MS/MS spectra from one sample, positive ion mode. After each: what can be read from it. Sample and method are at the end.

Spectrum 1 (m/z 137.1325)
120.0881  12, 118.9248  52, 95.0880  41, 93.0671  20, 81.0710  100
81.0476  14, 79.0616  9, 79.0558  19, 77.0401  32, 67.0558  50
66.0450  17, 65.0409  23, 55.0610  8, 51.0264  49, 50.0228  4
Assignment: Composition C10H17+; not identified further. Some main peaks are unassigned, so the spectrum may be mixed. RT = 1873 s

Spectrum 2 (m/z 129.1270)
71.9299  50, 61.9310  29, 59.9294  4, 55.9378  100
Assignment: C8H17O+; most likely C8H16O as [M+H]+. No structure assigned. Some main peaks are unassigned, so the spectrum may be mixed. RT = 1876 s

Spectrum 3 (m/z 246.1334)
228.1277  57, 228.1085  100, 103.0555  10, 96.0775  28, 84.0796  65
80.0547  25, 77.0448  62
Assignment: Tentative composition C11H20NO5+. The call may need more than this one scan. RT = 1875 s

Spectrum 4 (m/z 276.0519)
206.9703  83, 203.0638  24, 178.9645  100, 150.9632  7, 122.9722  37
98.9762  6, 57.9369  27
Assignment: Reads as inorganic or metal-containing ion. RT = 1863 s

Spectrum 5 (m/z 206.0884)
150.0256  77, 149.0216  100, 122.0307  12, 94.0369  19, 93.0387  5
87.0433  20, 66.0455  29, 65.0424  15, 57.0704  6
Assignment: Tentative composition C12H13O3+. The selected precursor is its M+1 isotope peak. RT = 1864 s

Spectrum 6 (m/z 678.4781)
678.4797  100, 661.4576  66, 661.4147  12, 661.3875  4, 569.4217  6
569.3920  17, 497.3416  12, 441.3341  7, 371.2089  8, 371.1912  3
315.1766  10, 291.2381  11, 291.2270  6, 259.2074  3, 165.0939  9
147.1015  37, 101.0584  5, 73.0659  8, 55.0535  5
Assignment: Fragments with one fitting formula: 73.0659 C4H9O+, 55.0535 C4H7+. RT = 1854 s

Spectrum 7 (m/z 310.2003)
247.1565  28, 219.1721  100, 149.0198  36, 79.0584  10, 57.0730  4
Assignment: Tentative composition C17H28NO4+. Some main peaks are unassigned, so the spectrum may be mixed. RT = 1853 s

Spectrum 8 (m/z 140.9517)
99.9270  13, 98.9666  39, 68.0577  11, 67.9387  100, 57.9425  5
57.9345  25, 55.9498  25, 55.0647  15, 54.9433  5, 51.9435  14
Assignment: Reads as inorganic or metal-containing ion. RT = 1881 s

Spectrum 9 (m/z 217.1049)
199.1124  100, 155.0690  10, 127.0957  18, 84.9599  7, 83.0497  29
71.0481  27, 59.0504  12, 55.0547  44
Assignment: Losses from the precursor: C6H10O4 to 71.0481. Fragments with one fitting formula: 59.0504 C3H7O+, 55.0547 C4H7+. RT = 1874 s

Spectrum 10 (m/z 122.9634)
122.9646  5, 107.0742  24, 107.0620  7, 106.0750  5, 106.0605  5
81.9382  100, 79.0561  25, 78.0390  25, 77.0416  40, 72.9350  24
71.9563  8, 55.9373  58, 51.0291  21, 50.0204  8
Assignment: Reads as inorganic or metal-containing ion. RT = 1878 s

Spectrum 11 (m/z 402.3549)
402.3569  29 precursor, 283.2651  100 C18H35O2+ (loss of C5H13NO2)
Assignment: Tentative composition C23H48NO4+. This scan alone may not settle the call. RT = 1867 s.
Structure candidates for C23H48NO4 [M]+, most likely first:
- 2-hexadecanoyloxyethyl-bis(2-hydroxyethyl)-methylazanium, CCCCCCCCCCCCCCCC(=O)OCC[N+](C)(CCO)CCO: 0.27
- not listed: 0.73

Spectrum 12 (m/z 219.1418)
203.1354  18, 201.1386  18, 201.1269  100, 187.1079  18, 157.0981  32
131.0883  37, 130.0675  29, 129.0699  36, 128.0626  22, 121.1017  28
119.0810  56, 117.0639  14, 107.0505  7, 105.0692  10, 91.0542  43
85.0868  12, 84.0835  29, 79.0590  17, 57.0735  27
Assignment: Tentative composition C10H20NO4+. The selected precursor is its M+1 isotope peak. RT = 1881 s

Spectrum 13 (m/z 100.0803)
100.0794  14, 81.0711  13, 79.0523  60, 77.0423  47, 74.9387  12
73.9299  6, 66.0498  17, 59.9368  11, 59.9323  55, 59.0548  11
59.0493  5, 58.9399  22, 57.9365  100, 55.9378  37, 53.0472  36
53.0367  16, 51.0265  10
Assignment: Not annotated. RT = 1877 s

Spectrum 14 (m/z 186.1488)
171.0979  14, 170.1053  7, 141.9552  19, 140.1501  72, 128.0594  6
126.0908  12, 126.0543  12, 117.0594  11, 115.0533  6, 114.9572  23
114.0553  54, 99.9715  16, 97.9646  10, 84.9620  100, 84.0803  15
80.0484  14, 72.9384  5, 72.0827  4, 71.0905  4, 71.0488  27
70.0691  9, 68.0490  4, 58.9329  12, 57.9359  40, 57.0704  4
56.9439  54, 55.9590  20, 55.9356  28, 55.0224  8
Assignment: C10H20NO2+; most likely C10H19NO2 as [M+H]+. No structure assigned. Some main peaks are unassigned, so the spectrum may be mixed. RT = 1886 s

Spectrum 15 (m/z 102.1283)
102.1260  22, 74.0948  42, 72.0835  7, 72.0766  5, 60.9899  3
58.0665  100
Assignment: Composition C6H16N+; not identified further. This scan alone may not settle the call. RT = 1874 s

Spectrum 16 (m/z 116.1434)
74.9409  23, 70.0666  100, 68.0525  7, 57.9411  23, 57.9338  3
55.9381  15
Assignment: Tentative composition C7H18N+. Some main peaks are unassigned, so the spectrum may be mixed. RT = 1866 s

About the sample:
Source given for the study: vinegar
MS platform: Agilent 5977B,  TripleTOF5600
This injection: material: commercial vinegar
Dataset: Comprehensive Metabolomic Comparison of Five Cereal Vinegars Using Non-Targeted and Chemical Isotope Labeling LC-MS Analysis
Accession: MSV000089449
